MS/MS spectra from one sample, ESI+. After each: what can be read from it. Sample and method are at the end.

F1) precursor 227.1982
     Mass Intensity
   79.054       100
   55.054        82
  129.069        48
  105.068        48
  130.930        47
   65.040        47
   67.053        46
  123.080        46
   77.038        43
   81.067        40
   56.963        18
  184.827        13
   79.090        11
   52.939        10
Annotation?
Ion formula probably C14H27O2+. Retention 1708 s.
Peak formulas, by exact mass: 123.080 C8H11O+ (C6H16O lost) | 79.054 C6H7+ (C8H20O2 lost) | 77.038 C6H5+ (C8H22O2 lost) | 67.053 C5H7+ (C9H20O2 lost) | 55.054 C4H7+ (C10H20O2 lost)
Possible structures for C14H26O2 [M+H]+ (probability): 1,1-Diethoxy-3,7-dimethyl-2,6-octadiene, CCOC(C=C(C)CCC=C(C)C)OCC: 0.23 | Acetaldehyde di-cis-3-hexenyl acetal, CCC=CCCOC(C)OCCC=CCC: 0.14 | 1-(1-hydroxycycloheptyl)cycloheptan-1-ol, OC1(C2(O)CCCCCC2)CCCCCC1: 0.05 | not listed: 0.58

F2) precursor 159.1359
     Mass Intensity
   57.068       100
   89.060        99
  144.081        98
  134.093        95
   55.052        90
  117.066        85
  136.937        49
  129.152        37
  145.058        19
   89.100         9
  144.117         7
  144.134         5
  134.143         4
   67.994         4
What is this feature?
Ion formula probably C9H19O2+. This scan alone may not settle the call. Some main peaks are unassigned, so the spectrum may be mixed. Retention 1711 s.

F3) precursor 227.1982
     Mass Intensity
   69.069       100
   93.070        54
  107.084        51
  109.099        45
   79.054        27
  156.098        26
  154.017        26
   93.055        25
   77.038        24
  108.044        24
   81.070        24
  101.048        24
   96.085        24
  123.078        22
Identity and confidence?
Ion C14H27O2+, likely [M+H]+ of C14H26O2; structure open. Retention 1713 s.
Peak formulas, by exact mass: 109.099 C8H13+ (C6H14O2 lost) | 107.084 C8H11+ (C6H16O2 lost) | 93.070 C7H9+ (C7H18O2 lost) | 81.070 C6H9+ (C8H18O2 lost) | 79.054 C6H7+ (C8H20O2 lost) | 77.038 C6H5+ (C8H22O2 lost) | 69.069 C5H9+ (C9H18O2 lost)
Possible structures for C14H26O2 [M+H]+ (probability): 1,1-Diethoxy-3,7-dimethyl-2,6-octadiene, CCOC(C=C(C)CCC=C(C)C)OCC: 0.31 | 2,4,7,9-Tetramethyl-5-decyne-4,7-diol, CC(C)CC(C)(O)C#CC(C)(O)CC(C)C: 0.23 | 8E-Dodecenyl acetate, CCCC=CCCCCCCCOC(C)=O: 0.06 | not listed: 0.40

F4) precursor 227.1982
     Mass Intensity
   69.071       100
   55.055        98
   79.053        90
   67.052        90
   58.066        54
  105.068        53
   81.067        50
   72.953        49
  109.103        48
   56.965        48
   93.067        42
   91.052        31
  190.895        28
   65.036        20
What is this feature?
The ion is C14H27O2+. This scan alone may not settle the call. Some main peaks are unassigned, so the spectrum may be mixed. Retention 1714 s.

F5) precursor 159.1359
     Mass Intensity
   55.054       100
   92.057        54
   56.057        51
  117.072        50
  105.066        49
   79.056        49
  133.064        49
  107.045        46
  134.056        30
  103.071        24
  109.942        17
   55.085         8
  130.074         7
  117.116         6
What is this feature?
Ion formula probably C9H19O2+. This scan alone may not settle the call. Some main peaks are unassigned, so the spectrum may be mixed. Retention 1717 s.

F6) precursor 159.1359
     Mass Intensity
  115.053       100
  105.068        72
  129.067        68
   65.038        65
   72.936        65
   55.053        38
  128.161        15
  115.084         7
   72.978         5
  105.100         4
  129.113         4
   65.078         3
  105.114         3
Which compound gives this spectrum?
Ion formula probably C9H19O2+. This scan alone may not settle the call. Some main peaks are unassigned, so the spectrum may be mixed. Retention 1718 s.

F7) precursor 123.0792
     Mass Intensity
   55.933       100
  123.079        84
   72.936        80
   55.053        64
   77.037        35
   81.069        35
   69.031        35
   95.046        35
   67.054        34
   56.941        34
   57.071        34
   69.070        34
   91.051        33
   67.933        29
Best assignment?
Ion formula probably C8H11O+. Some main peaks are unassigned, so the spectrum may be mixed. Retention 1718 s.

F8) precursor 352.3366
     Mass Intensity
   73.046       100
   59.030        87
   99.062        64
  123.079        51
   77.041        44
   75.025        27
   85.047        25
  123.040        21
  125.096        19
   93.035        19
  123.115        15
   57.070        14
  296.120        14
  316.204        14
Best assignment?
Low-mass fragments fit 125.096 C8H13O+, 57.070 C4H9+. Retention 1720 s.

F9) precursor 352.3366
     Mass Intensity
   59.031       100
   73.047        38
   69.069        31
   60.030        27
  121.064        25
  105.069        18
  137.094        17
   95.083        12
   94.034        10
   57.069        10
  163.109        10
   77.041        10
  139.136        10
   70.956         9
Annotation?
Low-mass fragments fit 105.069 C8H9+, 69.069 C5H9+, 57.069 C4H9+. Retention 1721 s.

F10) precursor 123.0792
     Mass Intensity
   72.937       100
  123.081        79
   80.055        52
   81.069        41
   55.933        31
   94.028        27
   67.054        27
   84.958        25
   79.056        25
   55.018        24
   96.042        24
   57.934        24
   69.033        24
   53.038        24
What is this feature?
Ion C8H11O+, likely [M+H]+ of C8H10O; structure open. Some main peaks are unassigned, so the spectrum may be mixed. Retention 1724 s.

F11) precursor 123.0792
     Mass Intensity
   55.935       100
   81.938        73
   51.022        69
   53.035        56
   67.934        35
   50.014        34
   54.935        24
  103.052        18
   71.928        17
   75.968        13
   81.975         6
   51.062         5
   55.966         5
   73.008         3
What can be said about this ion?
Ion C8H11O+, likely [M+H]+ of C8H10O; structure open. Some main peaks are unassigned, so the spectrum may be mixed. Retention 1724 s.

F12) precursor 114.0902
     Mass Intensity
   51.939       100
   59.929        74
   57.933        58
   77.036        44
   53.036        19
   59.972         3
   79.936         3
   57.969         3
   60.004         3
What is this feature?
Ion formula probably C6H12NO+. Some main peaks are unassigned, so the spectrum may be mixed. Retention 1726 s.

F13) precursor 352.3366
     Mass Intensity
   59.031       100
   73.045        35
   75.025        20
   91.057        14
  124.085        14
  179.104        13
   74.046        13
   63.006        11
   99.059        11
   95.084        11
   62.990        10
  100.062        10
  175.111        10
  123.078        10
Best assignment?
No annotation. Retention 1727 s.

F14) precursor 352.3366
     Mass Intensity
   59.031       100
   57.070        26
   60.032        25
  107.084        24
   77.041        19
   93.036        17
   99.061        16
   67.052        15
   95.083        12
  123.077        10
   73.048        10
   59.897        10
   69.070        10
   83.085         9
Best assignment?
Low-mass fragments fit 83.085 C6H11+, 69.070 C5H9+, 57.070 C4H9+. Retention 1728 s.

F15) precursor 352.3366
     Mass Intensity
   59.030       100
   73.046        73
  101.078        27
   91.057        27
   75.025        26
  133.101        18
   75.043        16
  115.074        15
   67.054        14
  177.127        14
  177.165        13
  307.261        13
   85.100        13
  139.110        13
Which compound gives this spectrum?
Low-mass fragments fit 133.101 C10H13+, 85.100 C6H13+, 75.043 C3H7O2+, 67.054 C5H7+. Retention 1732 s.

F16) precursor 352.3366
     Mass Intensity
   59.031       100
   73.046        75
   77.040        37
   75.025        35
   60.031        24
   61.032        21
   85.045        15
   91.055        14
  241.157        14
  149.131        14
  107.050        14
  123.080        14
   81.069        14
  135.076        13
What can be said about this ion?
Low-mass fragments fit 149.131 C11H17+, 123.080 C8H11O+, 81.069 C6H9+. Retention 1733 s.

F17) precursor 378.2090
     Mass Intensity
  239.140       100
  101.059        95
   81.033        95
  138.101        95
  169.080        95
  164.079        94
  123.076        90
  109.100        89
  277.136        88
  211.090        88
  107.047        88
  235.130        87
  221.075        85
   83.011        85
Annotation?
Ion formula probably C17H32NO8+. This scan alone may not settle the call. Some main peaks are unassigned, so the spectrum may be mixed. Retention 1734 s.

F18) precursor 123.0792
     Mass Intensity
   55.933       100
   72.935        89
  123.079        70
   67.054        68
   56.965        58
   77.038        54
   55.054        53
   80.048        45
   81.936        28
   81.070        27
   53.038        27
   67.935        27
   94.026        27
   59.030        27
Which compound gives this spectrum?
The ion is C8H11O+. Some main peaks are unassigned, so the spectrum may be mixed. Retention 1738 s.

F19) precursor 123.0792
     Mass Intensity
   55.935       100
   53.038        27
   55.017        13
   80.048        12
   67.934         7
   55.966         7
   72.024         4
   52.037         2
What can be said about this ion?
The ion is C8H11O+. This scan alone may not settle the call. Some main peaks are unassigned, so the spectrum may be mixed. Retention 1739 s.

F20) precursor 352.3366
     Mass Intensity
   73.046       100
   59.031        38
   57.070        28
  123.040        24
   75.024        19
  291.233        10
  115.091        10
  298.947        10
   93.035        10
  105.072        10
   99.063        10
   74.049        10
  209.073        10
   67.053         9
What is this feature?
Low-mass fragments fit 57.070 C4H9+. Retention 1740 s.

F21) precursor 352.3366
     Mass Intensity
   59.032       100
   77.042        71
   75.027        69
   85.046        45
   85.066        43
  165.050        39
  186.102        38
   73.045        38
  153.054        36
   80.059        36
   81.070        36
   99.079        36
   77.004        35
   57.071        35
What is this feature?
Low-mass fragments fit 81.070 C6H9+. Retention 1740 s.

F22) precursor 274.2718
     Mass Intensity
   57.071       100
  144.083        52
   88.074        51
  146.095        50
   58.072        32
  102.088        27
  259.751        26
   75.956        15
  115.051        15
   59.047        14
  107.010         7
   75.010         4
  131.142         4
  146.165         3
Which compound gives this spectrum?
The ion is C16H36NO2+. Some main peaks are unassigned, so the spectrum may be mixed. Retention 1743 s.

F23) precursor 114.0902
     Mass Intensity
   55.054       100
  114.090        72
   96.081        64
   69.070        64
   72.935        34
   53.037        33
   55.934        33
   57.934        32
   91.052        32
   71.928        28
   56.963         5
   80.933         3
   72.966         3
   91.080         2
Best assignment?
Ion C6H12NO+, likely [M+H]+ of C6H11NO; structure open. Retention 1744 s.
Peak formulas, by exact mass: 114.090 C6H12NO+ precursor | 96.081 C6H10N+ (H2O lost) | 69.070 C5H9+ (CH3NO lost) | 55.054 C4H7+ (C2H5NO lost) | 53.037 C4H5+ (C2H7NO lost)
Possible structures for C6H11NO [M+H]+ (probability): Caprolactam, OC1=NCCCCC1: 0.24 | Cyclohexanone oxime, ON=C1CCCCC1: 0.05 | 5,5-dimethyloxolan-2-imine, CC1(C)CCC(=N)O1: 0.05 | not listed: 0.66

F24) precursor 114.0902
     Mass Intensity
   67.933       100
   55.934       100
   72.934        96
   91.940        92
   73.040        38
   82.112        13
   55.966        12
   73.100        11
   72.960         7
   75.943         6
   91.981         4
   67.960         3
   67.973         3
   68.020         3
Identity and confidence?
Ion formula probably C6H12NO+. Some main peaks are unassigned, so the spectrum may be mixed. Retention 1745 s.

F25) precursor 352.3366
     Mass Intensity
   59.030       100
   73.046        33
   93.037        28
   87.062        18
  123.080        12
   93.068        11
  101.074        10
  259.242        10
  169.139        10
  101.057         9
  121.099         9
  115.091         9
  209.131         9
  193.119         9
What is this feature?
Low-mass fragments fit 123.080 C8H11O+, 121.099 C9H13+. Retention 1746 s.

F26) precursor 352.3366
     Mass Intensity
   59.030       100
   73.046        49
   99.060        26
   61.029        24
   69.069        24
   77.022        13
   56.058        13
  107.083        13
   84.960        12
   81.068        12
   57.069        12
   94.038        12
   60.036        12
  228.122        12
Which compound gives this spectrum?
Low-mass fragments fit 94.038 C4H4N3+, 81.068 C6H9+, 77.022 C2H5O3+, 69.069 C5H9+, 57.069 C4H9+. Retention 1746 s.

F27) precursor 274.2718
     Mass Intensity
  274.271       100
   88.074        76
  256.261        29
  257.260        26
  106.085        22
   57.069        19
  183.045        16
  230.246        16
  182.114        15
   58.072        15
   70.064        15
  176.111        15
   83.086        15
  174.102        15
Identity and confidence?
Tentatively Lauryldiethanolamine, CCCCCCCCCCCCN(CCO)CCO or a related isomer (C16H35NO2, [M+H]+). Retention 1749 s.

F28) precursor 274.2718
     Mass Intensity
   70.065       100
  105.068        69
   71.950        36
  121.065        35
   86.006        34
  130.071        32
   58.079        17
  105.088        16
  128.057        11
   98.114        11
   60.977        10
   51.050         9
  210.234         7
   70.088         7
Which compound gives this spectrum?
Ion formula probably C16H36NO2+. This scan alone may not settle the call. Some main peaks are unassigned, so the spectrum may be mixed. Retention 1750 s.

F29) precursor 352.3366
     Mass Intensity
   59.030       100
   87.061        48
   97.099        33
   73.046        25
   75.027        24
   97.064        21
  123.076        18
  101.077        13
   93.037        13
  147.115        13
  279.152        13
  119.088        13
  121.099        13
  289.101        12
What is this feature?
No annotation. Retention 1751 s.

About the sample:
Organism: Brachypodium distachyon
Acquired on: 6520 Quadrupole Time-of-Flight LC/MS
Sample metadata: strain: Bd21 and SBW25; material: plant growth solution
Dataset: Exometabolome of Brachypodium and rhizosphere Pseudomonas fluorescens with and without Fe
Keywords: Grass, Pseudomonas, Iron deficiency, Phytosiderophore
